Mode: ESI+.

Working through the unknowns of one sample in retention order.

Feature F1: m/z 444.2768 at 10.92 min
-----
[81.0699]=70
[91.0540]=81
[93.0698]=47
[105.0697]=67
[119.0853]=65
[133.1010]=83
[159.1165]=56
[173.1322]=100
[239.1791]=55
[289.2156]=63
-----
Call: Small ions: 173.1322 C13H17+, 159.1165 C12H15+, 119.0853 C9H11+, 105.0697 C8H9+, 93.0698 C7H9+, 91.0540 C7H7+, 81.0699 C6H9+. Possible markers: 91.0540 (benzyl or tropylium). No formula scored well. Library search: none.

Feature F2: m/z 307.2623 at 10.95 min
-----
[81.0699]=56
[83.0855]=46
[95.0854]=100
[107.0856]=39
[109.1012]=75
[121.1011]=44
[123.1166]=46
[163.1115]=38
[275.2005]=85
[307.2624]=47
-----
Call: Small ions: 163.1115 C11H15O+, 123.1166 C9H15+, 121.1011 C9H13+, 109.1012 C8H13+, 107.0856 C8H11+, 95.0854 C7H11+, 83.0855 C6H11+, 81.0699 C6H9+. No formula scored well. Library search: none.

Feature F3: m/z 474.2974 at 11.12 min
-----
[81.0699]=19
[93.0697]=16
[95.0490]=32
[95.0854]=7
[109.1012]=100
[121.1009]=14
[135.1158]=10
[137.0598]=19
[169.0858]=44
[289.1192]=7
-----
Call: Small ions: 137.0598 C8H9O2+, 121.1009 C9H13+, 109.1012 C8H13+, 95.0854 C7H11+, 95.0490 C6H7O+, 93.0697 C7H9+, 81.0699 C6H9+. No formula scored well. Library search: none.

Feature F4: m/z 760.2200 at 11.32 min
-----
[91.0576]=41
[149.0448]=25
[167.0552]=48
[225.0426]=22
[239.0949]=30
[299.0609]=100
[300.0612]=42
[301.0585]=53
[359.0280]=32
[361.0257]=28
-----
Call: No formula scored well. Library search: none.

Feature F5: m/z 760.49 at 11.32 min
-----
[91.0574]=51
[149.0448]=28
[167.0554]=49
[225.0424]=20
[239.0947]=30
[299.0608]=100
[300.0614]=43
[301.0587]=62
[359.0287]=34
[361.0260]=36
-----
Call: No formula scored well. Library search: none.

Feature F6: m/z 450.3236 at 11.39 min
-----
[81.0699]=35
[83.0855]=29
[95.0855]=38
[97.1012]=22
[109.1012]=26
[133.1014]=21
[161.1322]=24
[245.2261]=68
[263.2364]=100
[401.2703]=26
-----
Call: Small ions: 161.1322 C12H17+, 109.1012 C8H13+, 97.1012 C7H13+, 95.0855 C7H11+, 83.0855 C6H11+, 81.0699 C6H9+. No formula scored well. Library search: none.

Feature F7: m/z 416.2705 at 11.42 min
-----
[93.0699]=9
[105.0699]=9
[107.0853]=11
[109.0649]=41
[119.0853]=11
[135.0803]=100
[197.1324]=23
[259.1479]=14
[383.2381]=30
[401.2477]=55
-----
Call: Small ions: 135.0803 C9H11O+, 119.0853 C9H11+, 109.0649 C7H9O+, 107.0853 C8H11+, 105.0699 C8H9+, 93.0699 C7H9+. No formula scored well. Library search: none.

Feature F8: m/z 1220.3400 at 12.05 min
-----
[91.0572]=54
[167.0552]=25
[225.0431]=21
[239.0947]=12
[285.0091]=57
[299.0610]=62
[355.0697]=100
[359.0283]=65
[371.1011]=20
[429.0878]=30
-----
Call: Reads as siloxane background ion. Estimated probability 0.95.

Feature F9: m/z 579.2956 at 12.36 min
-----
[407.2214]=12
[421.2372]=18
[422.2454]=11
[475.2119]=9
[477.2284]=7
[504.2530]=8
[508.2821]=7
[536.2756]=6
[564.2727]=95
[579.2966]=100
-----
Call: No formula scored well. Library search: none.

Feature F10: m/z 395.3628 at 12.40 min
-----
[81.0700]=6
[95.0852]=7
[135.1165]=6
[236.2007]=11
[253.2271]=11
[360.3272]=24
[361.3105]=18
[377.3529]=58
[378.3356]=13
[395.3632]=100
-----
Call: Small ions: 135.1165 C10H15+, 95.0852 C7H11+, 81.0700 C6H9+. No formula scored well. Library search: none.

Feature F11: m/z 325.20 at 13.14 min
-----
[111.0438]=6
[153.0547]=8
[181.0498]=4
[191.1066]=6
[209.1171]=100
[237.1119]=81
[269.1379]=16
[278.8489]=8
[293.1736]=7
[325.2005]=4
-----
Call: Small ions: 153.0547 C8H9O3+, 111.0438 C6H7O2+. No formula scored well. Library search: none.

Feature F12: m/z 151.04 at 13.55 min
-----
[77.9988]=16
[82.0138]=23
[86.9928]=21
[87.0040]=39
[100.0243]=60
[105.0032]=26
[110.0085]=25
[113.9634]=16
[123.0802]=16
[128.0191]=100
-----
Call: No formula scored well. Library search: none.

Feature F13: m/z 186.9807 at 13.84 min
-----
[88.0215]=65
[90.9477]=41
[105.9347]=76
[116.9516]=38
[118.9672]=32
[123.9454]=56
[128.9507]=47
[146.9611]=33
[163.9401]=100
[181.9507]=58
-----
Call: Reads as inorganic or metal-containing ion. Estimated probability 0.80.

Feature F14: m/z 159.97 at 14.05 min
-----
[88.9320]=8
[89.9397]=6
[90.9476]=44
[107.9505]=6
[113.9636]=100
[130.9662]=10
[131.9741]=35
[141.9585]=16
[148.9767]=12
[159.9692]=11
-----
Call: Reads as inorganic or metal-containing ion. Estimated probability 0.80.
